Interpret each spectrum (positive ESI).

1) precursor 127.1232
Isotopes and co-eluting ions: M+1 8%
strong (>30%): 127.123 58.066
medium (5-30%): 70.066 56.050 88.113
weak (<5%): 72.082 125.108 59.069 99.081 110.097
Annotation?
C7H15N2+; most likely C7H14N2 as [M+H]+. No structure assigned. Retention 481 s. Collision energy 30.
Peak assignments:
- 56.050 C3H6N+ loss of C4H9N
- 58.066 C3H8N+ loss of C4H7N
- 70.066 C4H8N+ loss of C3H7N
- 72.082 C4H10N+ loss of C3H5N
- 88.113 C5H14N+ loss of C2HN
- 127.123 precursor

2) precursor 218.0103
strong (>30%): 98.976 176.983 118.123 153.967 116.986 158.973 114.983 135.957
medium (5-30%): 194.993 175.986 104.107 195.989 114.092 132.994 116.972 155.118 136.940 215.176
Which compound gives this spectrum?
Likely inorganic or metal-containing ion. The spectrum may be mixed. Retention 482 s. Collision energy 30.

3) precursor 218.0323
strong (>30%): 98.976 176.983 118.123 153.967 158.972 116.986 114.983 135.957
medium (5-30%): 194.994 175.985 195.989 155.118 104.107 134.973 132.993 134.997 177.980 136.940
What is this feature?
Likely inorganic or metal-containing ion. The spectrum may be mixed. Retention 483 s. Collision energy 30.

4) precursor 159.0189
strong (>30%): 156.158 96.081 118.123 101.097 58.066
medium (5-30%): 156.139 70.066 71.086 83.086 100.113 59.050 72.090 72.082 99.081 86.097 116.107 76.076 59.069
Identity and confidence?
No confident formula. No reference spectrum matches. The spectrum may be mixed. Retention 484 s. Collision energy 30.

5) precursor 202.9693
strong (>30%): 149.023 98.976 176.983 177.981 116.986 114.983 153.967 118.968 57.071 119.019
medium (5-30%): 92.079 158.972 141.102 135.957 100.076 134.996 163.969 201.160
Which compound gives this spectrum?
Likely inorganic or metal-containing ion. The spectrum may be mixed. Retention 485 s. Collision energy 30.

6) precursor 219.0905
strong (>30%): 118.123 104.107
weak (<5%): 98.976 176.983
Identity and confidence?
Fragments with one fitting formula: 118.123 C6H16NO+, 104.107 C5H14NO+. Commonly read as 104.107 (choline), though other structures fit. No confident formula. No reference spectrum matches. The spectrum may be mixed. Retention 485 s. Collision energy 30.

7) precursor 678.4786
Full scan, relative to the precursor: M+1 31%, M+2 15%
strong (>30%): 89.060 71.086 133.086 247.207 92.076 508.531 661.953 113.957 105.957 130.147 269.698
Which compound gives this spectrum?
C35H68NO11+; most likely C35H64O11 as [M+NH4]+. No structure assigned. Much of the strong signal is not assigned to this ion. Retention 486 s. Collision energy 30.

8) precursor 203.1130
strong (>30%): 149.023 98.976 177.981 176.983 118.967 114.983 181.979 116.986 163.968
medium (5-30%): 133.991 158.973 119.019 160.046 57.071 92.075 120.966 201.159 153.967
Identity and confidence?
No confident formula. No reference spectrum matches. The spectrum may be mixed. Retention 487 s. Collision energy 30.

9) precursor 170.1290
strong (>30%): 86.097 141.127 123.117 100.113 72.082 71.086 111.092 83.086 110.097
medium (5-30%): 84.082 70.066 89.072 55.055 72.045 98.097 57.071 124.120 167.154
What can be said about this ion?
Tentative composition C8H16N3O+. The spectrum may be mixed. Retention 487 s. Collision energy 30.
Peak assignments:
- 55.055 C4H7+
- 57.071 C4H9+
- 70.066 C4H8N+
- 71.086 C5H11+ loss of C3H5N3O
- 72.045 C3H6NO+ loss of C5H10N2
- 72.082 C4H10N+ loss of C4H6N2O
- 83.086 C6H11+ loss of C2H5N3O
- 84.082 C5H10N+ loss of C3H6N2O
- 86.097 C5H12N+ loss of C3H4N2O
- 89.072 C3H9N2O+ loss of C5H7N
- 98.097 C6H12N+ loss of C2H4N2O
- 100.113 C6H14N+ loss of C2H2N2O
- 110.097 C7H12N+ loss of CH4N2O
- 111.092 C6H11N2+ loss of C2H5NO

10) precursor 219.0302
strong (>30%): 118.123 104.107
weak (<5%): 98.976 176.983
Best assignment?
No confident formula. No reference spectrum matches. The spectrum may be mixed. Retention 488 s. Collision energy 30.

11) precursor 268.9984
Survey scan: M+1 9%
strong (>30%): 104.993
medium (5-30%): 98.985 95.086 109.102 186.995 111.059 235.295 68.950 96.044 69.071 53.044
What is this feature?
Reads as salt cluster ion (C6H9O6Na4+). Retention 492 s. Collision energy 30.

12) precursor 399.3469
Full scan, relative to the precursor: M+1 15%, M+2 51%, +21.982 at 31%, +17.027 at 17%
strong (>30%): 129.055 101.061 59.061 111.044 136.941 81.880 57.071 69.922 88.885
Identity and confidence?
C24H47O4+; most likely C24H46O4 as [M+H]+. No structure assigned. Class: Fatty Acyls. Retention 494 s. Collision energy 30.
Peak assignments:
- 57.071 C4H9+
- 101.061 C5H9O2+
- 111.044 C6H7O2+
- 129.055 C6H9O3+
Chance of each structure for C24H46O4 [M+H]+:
- 6-O-dodecyl 1-O-hexyl hexanedioate, CCCCCCCCCCCCOC(=O)CCCCC(=O)OCCCCCC 11%
- dinonyl hexanedioate, CCCCCCCCCOC(=O)CCCCC(=O)OCCCCCCCCC 6%
- bis(7-methyloctyl) hexanedioate, CC(C)CCCCCCOC(=O)CCCCC(=O)OCCCCCCC(C)C 4%
- 6-octadecoxy-6-oxohexanoic acid, CCCCCCCCCCCCCCCCCCOC(=O)CCCCC(=O)O 4%
- none of these 75%

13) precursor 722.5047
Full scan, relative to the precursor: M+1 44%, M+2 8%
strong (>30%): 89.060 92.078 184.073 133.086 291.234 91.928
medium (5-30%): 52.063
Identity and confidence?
Fragments with one fitting formula: 133.086 C6H13O3+, 89.060 C4H9O2+. Commonly read as 133.086 (polyethylene glycol unit), 89.060 (polyethylene glycol unit), though other structures fit. No confident formula. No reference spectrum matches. Retention 495 s. Collision energy 30.

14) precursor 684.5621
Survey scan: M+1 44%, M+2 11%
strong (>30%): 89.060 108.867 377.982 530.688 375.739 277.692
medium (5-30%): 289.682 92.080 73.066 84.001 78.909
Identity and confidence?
Tentative composition C36H78NO10+. Much of the strong signal is not assigned to this ion. Retention 495 s. Collision energy 30.

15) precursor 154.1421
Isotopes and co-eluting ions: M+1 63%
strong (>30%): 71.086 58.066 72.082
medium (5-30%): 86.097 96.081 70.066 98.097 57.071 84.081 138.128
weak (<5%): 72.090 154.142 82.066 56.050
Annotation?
Composition C9H17N2+; not identified further. The selected precursor is its M+1 isotope peak. Retention 496 s. Collision energy 30.

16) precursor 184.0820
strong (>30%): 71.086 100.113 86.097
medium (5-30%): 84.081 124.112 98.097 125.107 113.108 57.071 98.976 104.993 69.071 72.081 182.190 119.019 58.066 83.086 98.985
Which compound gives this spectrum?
Fragments with one fitting formula: 113.108 C6H13N2+. No confident formula. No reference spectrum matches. The spectrum may be mixed. Retention 496 s. Collision energy 30.

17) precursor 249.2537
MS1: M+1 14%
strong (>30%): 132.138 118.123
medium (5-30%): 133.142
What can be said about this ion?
Fragments with one fitting formula: 132.138 C7H18NO+, 118.123 C6H16NO+. No confident formula. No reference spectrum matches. Retention 497 s. Collision energy 30.

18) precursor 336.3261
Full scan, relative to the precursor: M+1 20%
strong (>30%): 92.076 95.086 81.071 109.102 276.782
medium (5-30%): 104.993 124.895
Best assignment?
Composition C22H42NO+; not identified further. This scan alone may not settle the call. Much of the strong signal is not assigned to this ion. Retention 497 s. Collision energy 30.

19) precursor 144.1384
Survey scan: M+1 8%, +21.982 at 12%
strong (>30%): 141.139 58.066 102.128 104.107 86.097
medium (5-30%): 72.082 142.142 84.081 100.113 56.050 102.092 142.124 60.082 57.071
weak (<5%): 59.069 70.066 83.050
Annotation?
C8H18NO+; most likely C8H17NO as [M+H]+. No structure assigned. Retention 498 s. Collision energy 30.
Peak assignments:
- 56.050 C3H6N+ loss of C5H12O
- 57.071 C4H9+ loss of C4H9NO
- 58.066 C3H8N+ loss of C5H10O
- 60.082 C3H10N+ loss of C5H8O
- 70.066 C4H8N+ loss of C4H10O
- 72.082 C4H10N+ loss of C4H8O
- 84.081 C5H10N+ loss of C3H8O
- 86.097 C5H12N+ loss of C3H6O
- 100.113 C6H14N+ loss of C2H4O
- 102.092 C5H12NO+ loss of C3H6
- 102.128 C6H16N+ loss of C2H2O
- 104.107 C5H14NO+ loss of C3H4

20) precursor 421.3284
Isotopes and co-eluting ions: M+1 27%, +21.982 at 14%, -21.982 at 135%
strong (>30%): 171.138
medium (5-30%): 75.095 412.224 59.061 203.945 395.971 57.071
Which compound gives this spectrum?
C24H46NaO4+; most likely C24H46O4 as [M+Na]+. No structure assigned. Class: Fatty Acyls. This ion alone may not settle the call. Retention 499 s. Collision energy 30.
Peak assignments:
- 57.071 C4H9+
- 171.138 C10H19O2+

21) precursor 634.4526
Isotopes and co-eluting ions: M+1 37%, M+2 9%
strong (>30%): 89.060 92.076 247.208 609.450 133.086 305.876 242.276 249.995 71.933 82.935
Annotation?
Tentatively Nonoxynol-9, CCCCCCCCCc1ccc(OCCOCCOCCOCCOCCOCCOCCOCCOCCO)cc1 (C33H60O10, [M+NH4]+). Retention 501 s. Collision energy 30.

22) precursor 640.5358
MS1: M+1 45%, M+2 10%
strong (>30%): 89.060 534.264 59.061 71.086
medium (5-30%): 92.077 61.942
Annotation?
C34H74NO9+; most likely C34H70O9 as [M+NH4]+. No structure assigned. Retention 501 s. Collision energy 30.
Peak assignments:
- 71.086 C5H11+
Chance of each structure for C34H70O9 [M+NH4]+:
- CCCCCCCCCCCCCCCCCCOCCOCCOCCOCCOCCOCCOCCOCCO 46%
- none of these 54%

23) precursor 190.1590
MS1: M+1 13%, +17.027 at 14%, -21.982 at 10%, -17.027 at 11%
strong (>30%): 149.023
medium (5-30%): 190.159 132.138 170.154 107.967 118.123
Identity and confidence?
Mass differences fit HF to 170.154. No confident formula. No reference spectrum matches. Retention 501 s. Collision energy 30.

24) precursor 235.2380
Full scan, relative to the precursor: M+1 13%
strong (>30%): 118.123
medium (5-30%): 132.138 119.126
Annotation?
Tentative composition C12H31N2O2+. This spectrum alone may not be enough to confirm it. Retention 502 s. Collision energy 30.
Peak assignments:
- 118.123 C6H16NO+
- 132.138 C7H18NO+

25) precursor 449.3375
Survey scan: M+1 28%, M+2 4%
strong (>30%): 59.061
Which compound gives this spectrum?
Tentative composition C26H45N2O4+. Retention 503 s. Collision energy 30.
Peak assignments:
- 59.061 C2H7N2+

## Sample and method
Sample origin: Homo sapiens
Acquired on: Thermo Q Exactive Orbitrap
Study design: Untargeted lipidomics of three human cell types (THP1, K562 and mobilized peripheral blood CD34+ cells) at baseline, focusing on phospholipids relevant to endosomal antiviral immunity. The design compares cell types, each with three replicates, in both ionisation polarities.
Material: cultured cells
Strain: mobilized peripheral blood CD34+ cells
Sample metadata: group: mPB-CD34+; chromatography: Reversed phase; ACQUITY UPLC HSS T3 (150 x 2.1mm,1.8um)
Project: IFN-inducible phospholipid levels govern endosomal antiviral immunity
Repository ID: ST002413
